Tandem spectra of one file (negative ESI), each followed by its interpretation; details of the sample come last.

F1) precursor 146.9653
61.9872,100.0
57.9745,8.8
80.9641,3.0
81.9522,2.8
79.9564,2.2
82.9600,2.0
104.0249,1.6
Likely inorganic or metal-containing ion. Estimated probability 0.65. Eluted at 770 s. Energy setting: 30.

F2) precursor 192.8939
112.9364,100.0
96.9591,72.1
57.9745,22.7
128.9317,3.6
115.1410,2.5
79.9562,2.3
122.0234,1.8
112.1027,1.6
Likely inorganic or metal-containing ion. Estimated probability 0.80. Eluted at 769 s. Energy setting: 30.

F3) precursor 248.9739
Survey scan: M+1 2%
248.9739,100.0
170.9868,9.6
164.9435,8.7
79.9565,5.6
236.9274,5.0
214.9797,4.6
Likely inorganic or metal-containing ion. Estimated probability 0.80. Eluted at 770 s. Energy setting: 30.

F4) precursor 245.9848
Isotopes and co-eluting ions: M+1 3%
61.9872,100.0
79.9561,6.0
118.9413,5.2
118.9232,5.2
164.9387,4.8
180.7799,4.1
Likely inorganic or metal-containing ion. Estimated probability 0.80. Eluted at 768 s. Energy setting: 30.

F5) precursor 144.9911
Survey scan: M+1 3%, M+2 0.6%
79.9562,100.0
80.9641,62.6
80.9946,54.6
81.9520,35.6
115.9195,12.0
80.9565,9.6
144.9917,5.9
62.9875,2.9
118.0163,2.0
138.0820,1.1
Likely inorganic or metal-containing ion. Estimated probability 0.80. Eluted at 769 s. Energy setting: 30.

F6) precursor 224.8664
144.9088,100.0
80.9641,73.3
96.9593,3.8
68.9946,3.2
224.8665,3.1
Likely inorganic or metal-containing ion. Estimated probability 0.80. Eluted at 771 s. Energy setting: 30.

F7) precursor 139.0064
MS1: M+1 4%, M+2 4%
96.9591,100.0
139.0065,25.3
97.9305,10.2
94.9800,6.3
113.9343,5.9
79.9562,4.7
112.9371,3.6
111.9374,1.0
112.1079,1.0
C3H7O4S-; most likely C3H8O4S as [M-H]-. No structure assigned. Eluted at 768 s. Energy setting: 30.

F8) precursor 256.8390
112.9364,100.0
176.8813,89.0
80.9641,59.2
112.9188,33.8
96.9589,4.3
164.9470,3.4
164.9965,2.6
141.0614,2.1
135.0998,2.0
Likely inorganic or metal-containing ion. Estimated probability 0.80. Eluted at 769 s. Energy setting: 30.

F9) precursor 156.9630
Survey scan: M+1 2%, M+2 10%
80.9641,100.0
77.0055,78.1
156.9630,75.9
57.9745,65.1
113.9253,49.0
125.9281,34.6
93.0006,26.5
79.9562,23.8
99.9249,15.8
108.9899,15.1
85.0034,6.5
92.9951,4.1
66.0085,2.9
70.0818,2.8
Likely inorganic or metal-containing ion. Estimated probability 0.80. Eluted at 769 s. Energy setting: 30.

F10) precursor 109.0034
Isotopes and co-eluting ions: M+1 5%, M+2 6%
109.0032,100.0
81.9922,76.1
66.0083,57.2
Likely inorganic or metal-containing ion. A better scan would help confirm this. Estimated probability 0.78. Eluted at 771 s. Energy setting: 30.

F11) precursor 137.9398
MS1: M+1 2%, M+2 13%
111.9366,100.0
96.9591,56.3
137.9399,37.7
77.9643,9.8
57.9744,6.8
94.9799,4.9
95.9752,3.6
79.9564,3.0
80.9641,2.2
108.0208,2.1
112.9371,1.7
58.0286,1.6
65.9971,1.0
Likely inorganic or metal-containing ion. Estimated probability 0.80. Eluted at 768 s. Energy setting: 30.

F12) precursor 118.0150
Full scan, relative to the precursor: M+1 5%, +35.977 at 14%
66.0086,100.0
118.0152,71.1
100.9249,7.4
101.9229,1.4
Ion formula C3H4NO4-; adduct and structure open. A better scan would help confirm this. Eluted at 770 s. Energy setting: 30.

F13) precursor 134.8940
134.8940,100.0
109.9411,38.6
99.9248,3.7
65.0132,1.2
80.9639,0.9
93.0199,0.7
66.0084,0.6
Likely inorganic or metal-containing ion. Estimated probability 0.80. Eluted at 769 s. Energy setting: 30.

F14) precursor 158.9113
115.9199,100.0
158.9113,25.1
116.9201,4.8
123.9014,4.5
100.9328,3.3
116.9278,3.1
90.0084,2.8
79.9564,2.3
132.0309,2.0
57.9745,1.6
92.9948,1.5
Likely inorganic or metal-containing ion. Estimated probability 0.80. The spectrum may be mixed. Eluted at 769 s. Energy setting: 30.

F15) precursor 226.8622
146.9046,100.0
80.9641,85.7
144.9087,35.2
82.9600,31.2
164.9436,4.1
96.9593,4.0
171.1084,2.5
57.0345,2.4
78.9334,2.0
Likely inorganic or metal-containing ion. Estimated probability 0.80. Eluted at 768 s. Energy setting: 30.

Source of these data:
Sample origin: Homo sapiens
Mass spectrometer: Thermo Q Exactive Orbitrap
Run details: time: 24 h; strain: 5637 bladder cancer cell line; method: negative mode, reversed phase; material: cultured cells; chromatography: Reversed phase; Acquity UPLC HSS T3 (150 x 2.1mm,1.8um); treatment: Hypoxia plus glucose restriction
Data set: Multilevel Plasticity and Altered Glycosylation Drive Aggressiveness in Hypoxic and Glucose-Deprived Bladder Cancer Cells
